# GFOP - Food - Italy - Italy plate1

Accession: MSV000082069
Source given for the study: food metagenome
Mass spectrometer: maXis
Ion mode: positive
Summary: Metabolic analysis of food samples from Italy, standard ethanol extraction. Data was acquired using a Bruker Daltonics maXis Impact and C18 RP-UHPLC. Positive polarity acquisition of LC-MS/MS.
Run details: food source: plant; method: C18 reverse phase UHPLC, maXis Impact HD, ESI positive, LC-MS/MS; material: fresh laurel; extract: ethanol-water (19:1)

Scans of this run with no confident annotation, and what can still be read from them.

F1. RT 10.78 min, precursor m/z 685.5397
685.5425  48 "C41H74NaO6+ (precursor)"
423.3111  6 "C25H43O5+"
405.2948  7 "C23H42NaO4+"
337.2731  12 "C21H37O3+"
333.2841  8
332.2654  24
331.2636  100 "C22H35O2+"
303.2674  6 "C21H35O+"
289.2277  4
275.2000  6 "C18H27O2+"
179.1429  13 "C12H19O+"
147.1156  5 "C11H15+"
Ion formula probably C41H74NaO6+. A better scan would help confirm this.

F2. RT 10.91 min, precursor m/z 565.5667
565.5712  13
458.4716  5
328.3376  12
327.3360  27 "C20H43N2O+"
311.3123  22
310.3099  85 "C20H40NO+"
309.3255  20 "C20H41N2+"
299.3075  31
283.2806  14
282.2771  100 "C18H36NO+"
281.2985  12
267.2686  6 "C18H35O+"
208.2102  5
145.0999  6 "C11H13+"
Tentatively N-[2-(hexadecanoylamino)ethyl]octadecanamide, CCCCCCCCCCCCCCCCCC(=O)NCCNC(=O)CCCCCCCCCCCCCCC or a related isomer (C36H72N2O2, [M+H]+). Likely class: Fatty Acyls.
Chance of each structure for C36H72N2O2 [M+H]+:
  N-[2-(hexadecanoylamino)ethyl]octadecanamide, CCCCCCCCCCCCCCCCCC(=O)NCCNC(=O)CCCCCCCCCCCCCCC (0.43)
  something else (0.57)

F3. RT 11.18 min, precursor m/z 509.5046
509.5041  4 "C32H65N2O2+ (precursor)"
327.3376  4 "C20H43N2O+"
311.3141  6
310.3091  24 "C20H40NO+"
309.3282  3
300.3068  4
299.3037  15 "C18H39N2O+"
283.2814  21
282.2790  100 "C18H36NO+"
281.2944  14 "C18H37N2+"
272.2761  3
271.2745  14 "C16H35N2O+"
255.2508  19
254.2471  99 "C16H32NO+"
253.2637  15 "C16H33N2+"
243.2420  5 "C14H31N2O+"
227.2178  4
226.2156  21 "C14H28NO+"
Tentatively N-[2-(tetradecanoylamino)ethyl]hexadecanamide, CCCCCCCCCCCCCCCC(=O)NCCNC(=O)CCCCCCCCCCCCC or a related isomer (C32H64N2O2, [M+H]+).
Chance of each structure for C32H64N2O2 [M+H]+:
  N-[2-(tetradecanoylamino)ethyl]hexadecanamide, CCCCCCCCCCCCCCCC(=O)NCCNC(=O)CCCCCCCCCCCCC (0.50)
  something else (0.50)

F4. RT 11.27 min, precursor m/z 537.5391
471.8082  6
426.7994  7
381.7973  11
363.7920  7
336.8064  5
318.7880  5
299.3040  24 "C18H39N2O+"
283.2829  21
282.2786  100 "C18H36NO+"
281.3027  6
Tentatively N-[2-(hexadecanoylamino)ethyl]hexadecanamide, CCCCCCCCCCCCCCCC(=O)NCCNC(=O)CCCCCCCCCCCCCCC or a related isomer (C34H68N2O2, [M+H]+).
Chance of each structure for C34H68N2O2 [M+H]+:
  N-[2-(hexadecanoylamino)ethyl]hexadecanamide, CCCCCCCCCCCCCCCC(=O)NCCNC(=O)CCCCCCCCCCCCCCC (0.64)
  something else (0.36)

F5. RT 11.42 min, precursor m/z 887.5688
887.5685  37 "C55H75N4O6+ (precursor)"
870.5603  8
869.5582  12 "C55H73N4O5+ (loss of H2O)"
611.2775  4
610.2742  21
609.2704  55 "C35H37N4O6+"
608.2630  18 "C35H36N4O6+•"
593.2673  8
592.2632  39
591.2603  100 "C35H35N4O5+"
560.2371  3
559.2347  8 "C34H31N4O4+"
550.2527  3
549.2488  9 "C33H33N4O4+"
548.2420  4
532.2430  4
531.2393  9 "C33H31N4O3+"
Ion formula probably C55H75N4O6+. The call may need more than this one scan.
Chance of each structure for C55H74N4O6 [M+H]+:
  Bacteriochlorophyll B, CC=C1c2cc3[nH]c4c(c3C)C(=O)C(C(=O)OC)c4c3nc(cc4[nH]c(cc(n2)C1C)c(C(C)=O)c4C)C(C)C3CCC(=O)OCC=C(C)CCCC(C)CCCC(C)CCCC(C)C (0.10)
  C=Cc1c2[nH]c(c1C)C=C1NC(=C3c4[nH]c(c(C)c4C(=O)C3C(=O)OC)C=c3[nH]c(c(C=O)c3CC)=C2)C(CCC(=O)OCC=C(C)CCCC(C)CCCC(C)CCCC(C)C)C1C (0.03)
  something else (0.87)

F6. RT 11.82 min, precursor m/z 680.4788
677.4731  9
664.4589  20
663.4537  45 "C42H64O4P+ (loss of NH3)"
609.3987  13
608.3912  31
607.3940  96
552.3333  35 "C34H49O4P+•"
551.3257  100 "C34H48O4P+"
496.2706  35
495.2663  96 "C30H40O4P+"
440.2081  10
439.2017  20 "C26H32O4P+"
383.1423  10
[M+NH4]+ of C42H63O4P, probably Tris(2,4-di-tert-butylphenyl)phosphate, CC(C)(C)c1ccc(OP(=O)(Oc2ccc(C(C)(C)C)cc2C(C)(C)C)Oc2ccc(C(C)(C)C)cc2C(C)(C)C)c(C(C)(C)C)c1.
Chance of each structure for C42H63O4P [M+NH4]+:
  Tris(2,4-di-tert-butylphenyl)phosphate, CC(C)(C)c1ccc(OP(=O)(Oc2ccc(C(C)(C)C)cc2C(C)(C)C)Oc2ccc(C(C)(C)C)cc2C(C)(C)C)c(C(C)(C)C)c1 (0.80)
  something else (0.20)

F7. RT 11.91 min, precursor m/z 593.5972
593.5923  6 "C38H77N2O2+ (precursor)"
328.3410  9
327.3363  29 "C20H43N2O+"
312.3174  3
311.3131  21
310.3102  100 "C20H40NO+"
309.3268  19 "C20H41N2+"
Likely CCCCCCCCCCCCCCCCCC(=O)NCCNC(=O)CCCCCCCCCCCCCCCCC or a close isomer (C38H76N2O2, [M+H]+). Likely class: Fatty Acyls.
Chance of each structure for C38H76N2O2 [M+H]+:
  CCCCCCCCCCCCCCCCCC(=O)NCCNC(=O)CCCCCCCCCCCCCCCCC (0.75)
  something else (0.25)

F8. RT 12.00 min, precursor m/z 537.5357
537.5336  3 "C34H69N2O2+ (precursor)"
300.3094  5
299.3049  21 "C18H39N2O+"
283.2818  19
282.2787  100 "C18H36NO+"
281.2945  15 "C18H37N2+"
Tentatively N-[2-(hexadecanoylamino)ethyl]hexadecanamide, CCCCCCCCCCCCCCCC(=O)NCCNC(=O)CCCCCCCCCCCCCCC or a related isomer (C34H68N2O2, [M+H]+). Likely class: Fatty Acyls.
Chance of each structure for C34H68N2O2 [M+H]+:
  N-[2-(hexadecanoylamino)ethyl]hexadecanamide, CCCCCCCCCCCCCCCC(=O)NCCNC(=O)CCCCCCCCCCCCCCC (0.68)
  something else (0.32)

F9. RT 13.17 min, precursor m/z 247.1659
165.1123  11 "C8H13N4+ (loss of C4H6N2)"
148.0861  24 "C8H10N3+ (loss of C4H9N3)"
125.0888  5
124.0863  100 "C6H10N3+"
107.0597  6 "C6H7N2+"
83.0600  4
Ion formula probably C12H19N6+.

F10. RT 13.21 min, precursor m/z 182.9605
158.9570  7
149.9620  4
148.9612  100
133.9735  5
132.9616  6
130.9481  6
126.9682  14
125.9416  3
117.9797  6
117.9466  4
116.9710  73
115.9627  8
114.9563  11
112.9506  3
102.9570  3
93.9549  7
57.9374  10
Reads as inorganic or metal-containing ion.

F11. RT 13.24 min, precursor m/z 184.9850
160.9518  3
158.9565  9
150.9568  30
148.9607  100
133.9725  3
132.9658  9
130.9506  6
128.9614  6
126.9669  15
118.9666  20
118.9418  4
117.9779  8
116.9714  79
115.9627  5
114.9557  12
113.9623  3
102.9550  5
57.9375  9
Reads as inorganic or metal-containing ion.

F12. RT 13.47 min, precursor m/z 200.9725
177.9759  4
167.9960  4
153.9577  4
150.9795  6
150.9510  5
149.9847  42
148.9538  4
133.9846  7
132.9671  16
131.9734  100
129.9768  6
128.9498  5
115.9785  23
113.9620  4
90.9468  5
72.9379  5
Reads as inorganic or metal-containing ion.
